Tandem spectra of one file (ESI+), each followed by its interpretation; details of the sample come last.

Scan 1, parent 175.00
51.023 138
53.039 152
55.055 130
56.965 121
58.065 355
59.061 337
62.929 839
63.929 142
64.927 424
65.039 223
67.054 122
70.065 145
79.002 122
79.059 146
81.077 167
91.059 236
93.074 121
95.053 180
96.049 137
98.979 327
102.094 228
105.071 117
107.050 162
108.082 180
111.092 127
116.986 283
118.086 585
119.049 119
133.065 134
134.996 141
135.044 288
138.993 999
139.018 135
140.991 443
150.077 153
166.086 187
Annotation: Reads as inorganic or metal-containing ion. This scan alone may not settle the call. Observed at 7.3 min.

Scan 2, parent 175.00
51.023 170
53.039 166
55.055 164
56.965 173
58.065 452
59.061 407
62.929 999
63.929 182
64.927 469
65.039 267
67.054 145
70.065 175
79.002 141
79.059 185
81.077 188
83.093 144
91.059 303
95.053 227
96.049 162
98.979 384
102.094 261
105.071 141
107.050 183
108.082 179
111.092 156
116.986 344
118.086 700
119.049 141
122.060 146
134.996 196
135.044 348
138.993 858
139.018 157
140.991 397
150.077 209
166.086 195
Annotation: Reads as inorganic or metal-containing ion. This scan alone may not settle the call. Observed at 7.4 min.

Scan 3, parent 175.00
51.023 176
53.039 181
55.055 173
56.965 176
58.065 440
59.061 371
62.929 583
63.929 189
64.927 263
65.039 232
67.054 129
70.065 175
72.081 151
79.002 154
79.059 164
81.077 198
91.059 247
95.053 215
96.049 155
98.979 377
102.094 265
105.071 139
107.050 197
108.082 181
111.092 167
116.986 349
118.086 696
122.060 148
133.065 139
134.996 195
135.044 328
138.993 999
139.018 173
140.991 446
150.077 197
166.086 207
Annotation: Reads as inorganic or metal-containing ion. This scan alone may not settle the call. Observed at 7.4 min.

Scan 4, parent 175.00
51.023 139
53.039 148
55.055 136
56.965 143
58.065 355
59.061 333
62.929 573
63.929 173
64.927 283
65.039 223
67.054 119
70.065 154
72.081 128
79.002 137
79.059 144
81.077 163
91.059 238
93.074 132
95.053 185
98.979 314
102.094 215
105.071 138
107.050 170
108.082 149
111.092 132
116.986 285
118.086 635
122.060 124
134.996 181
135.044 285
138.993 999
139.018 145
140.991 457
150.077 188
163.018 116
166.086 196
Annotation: Reads as inorganic or metal-containing ion. This scan alone may not settle the call. Observed at 7.4 min.

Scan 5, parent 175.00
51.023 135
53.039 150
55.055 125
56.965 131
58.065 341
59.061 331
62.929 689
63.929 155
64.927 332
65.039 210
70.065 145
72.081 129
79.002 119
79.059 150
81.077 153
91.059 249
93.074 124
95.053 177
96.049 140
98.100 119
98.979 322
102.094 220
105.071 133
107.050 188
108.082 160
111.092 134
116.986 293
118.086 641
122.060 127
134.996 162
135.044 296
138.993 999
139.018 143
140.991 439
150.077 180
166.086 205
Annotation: Reads as inorganic or metal-containing ion. This scan alone may not settle the call. Observed at 7.4 min.

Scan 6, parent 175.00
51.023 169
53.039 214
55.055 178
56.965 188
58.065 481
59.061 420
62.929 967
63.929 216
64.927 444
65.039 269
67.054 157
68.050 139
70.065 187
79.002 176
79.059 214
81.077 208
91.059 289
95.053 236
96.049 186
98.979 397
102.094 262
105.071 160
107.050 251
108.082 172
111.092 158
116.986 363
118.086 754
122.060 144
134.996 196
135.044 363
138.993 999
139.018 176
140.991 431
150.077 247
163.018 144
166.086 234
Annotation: Reads as inorganic or metal-containing ion. This scan alone may not settle the call. Observed at 7.4 min.

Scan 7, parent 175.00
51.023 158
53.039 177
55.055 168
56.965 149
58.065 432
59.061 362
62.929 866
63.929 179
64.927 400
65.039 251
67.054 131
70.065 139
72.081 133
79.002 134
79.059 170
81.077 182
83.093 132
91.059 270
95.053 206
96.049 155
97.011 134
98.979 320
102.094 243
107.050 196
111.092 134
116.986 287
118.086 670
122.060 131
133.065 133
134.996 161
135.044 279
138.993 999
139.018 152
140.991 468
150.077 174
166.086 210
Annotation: Reads as inorganic or metal-containing ion. This scan alone may not settle the call. Observed at 7.4 min.

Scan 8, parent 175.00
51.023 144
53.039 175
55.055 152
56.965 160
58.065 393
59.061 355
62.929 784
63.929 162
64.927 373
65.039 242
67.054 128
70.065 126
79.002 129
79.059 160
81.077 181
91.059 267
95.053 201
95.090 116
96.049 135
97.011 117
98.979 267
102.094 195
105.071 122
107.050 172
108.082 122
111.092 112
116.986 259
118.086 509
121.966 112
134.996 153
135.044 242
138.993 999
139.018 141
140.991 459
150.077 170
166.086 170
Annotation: Reads as inorganic or metal-containing ion. This scan alone may not settle the call. Observed at 7.4 min.

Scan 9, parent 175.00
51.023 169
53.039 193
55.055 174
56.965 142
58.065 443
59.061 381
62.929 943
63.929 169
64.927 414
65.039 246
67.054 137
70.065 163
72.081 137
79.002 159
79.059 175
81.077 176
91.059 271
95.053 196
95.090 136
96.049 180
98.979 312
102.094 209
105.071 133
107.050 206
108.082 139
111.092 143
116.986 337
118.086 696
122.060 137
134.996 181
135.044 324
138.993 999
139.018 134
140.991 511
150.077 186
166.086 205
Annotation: Reads as inorganic or metal-containing ion. This scan alone may not settle the call. Observed at 7.4 min.

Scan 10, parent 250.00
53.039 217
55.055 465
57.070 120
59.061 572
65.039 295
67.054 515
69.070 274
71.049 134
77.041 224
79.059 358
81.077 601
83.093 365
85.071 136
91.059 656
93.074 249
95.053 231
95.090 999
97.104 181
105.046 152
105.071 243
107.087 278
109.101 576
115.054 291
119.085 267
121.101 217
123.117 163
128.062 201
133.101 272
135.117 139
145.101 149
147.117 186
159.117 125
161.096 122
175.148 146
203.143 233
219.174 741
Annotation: Reads as siloxane background ion. This scan alone may not settle the call. Observed at 14.7 min.

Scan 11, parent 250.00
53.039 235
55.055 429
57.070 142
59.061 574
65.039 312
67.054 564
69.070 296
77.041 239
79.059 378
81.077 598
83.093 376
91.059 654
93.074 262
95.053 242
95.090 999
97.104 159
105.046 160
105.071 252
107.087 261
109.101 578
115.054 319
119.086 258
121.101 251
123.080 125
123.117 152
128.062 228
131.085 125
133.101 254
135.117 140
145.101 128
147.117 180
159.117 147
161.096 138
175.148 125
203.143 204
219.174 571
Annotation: Reads as siloxane background ion. This scan alone may not settle the call. Observed at 14.7 min.

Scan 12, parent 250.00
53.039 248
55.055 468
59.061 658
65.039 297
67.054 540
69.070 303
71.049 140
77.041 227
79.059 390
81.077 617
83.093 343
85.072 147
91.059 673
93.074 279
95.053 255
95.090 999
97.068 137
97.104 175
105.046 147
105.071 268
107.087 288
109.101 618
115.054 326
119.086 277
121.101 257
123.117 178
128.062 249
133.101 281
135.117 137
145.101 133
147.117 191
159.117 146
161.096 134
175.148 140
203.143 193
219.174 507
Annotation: Reads as siloxane background ion. This scan alone may not settle the call. Observed at 14.7 min.

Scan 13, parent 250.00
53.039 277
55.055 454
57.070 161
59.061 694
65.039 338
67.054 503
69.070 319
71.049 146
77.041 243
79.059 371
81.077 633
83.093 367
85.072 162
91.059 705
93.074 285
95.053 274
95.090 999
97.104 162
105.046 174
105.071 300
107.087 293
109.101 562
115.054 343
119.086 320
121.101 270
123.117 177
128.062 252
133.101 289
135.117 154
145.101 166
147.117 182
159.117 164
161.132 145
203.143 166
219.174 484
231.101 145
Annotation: Reads as siloxane background ion. This scan alone may not settle the call. Observed at 14.7 min.

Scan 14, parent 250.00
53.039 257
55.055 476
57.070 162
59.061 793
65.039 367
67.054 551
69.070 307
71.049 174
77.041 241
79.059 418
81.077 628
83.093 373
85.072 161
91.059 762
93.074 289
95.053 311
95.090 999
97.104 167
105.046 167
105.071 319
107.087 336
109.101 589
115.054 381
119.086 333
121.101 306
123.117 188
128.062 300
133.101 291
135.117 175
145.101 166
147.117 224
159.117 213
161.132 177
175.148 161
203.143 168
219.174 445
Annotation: Reads as siloxane background ion. This scan alone may not settle the call. Observed at 14.7 min.

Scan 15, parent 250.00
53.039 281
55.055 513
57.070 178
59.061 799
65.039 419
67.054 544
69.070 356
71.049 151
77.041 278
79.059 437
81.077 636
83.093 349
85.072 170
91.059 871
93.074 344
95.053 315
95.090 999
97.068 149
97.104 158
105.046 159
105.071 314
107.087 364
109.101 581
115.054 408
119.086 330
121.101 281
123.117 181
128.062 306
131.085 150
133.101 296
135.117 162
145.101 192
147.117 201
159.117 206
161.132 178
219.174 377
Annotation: Reads as siloxane background ion. This scan alone may not settle the call. Observed at 14.7 min.

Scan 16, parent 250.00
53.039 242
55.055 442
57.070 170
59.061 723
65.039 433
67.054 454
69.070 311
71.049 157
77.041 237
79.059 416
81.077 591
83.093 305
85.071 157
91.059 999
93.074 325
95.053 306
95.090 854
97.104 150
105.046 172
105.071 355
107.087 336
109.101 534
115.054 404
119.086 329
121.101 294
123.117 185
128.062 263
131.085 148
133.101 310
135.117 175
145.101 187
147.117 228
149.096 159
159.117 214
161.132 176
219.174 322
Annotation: Reads as siloxane background ion. This scan alone may not settle the call. Observed at 14.8 min.

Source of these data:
Species named by the depositors: Air samples (PM2.5)
MS platform: Q Exactive HF-X
Study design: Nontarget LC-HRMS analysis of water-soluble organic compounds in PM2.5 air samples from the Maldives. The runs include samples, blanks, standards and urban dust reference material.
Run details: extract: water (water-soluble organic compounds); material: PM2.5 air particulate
Dataset: MCOH LC-Orbitrap HRMS ESI+ WSOC Dataset
Keywords: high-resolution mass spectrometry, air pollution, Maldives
